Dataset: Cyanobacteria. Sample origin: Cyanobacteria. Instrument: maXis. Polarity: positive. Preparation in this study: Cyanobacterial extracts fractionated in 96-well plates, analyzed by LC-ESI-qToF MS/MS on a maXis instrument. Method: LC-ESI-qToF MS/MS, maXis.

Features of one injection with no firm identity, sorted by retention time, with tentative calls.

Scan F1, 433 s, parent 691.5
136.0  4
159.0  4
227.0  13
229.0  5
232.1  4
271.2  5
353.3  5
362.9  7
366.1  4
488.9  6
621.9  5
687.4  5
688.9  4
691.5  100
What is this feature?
Ion formula C37H63N4O8+; adduct and structure open. Another ion of the same compound would help confirm this.

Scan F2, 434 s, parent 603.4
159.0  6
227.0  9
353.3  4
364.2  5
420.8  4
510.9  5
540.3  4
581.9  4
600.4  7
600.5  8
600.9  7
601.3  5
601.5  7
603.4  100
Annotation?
Ion formula C30H60NaO10+; adduct and structure open. Another ion of the same compound would help confirm this.

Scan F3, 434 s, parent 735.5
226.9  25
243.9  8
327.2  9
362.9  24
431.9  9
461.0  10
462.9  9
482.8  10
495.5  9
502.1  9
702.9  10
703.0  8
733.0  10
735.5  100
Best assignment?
Best ion formula, uncertain: C36H72NaO13+. Another ion of the same compound would help confirm this.
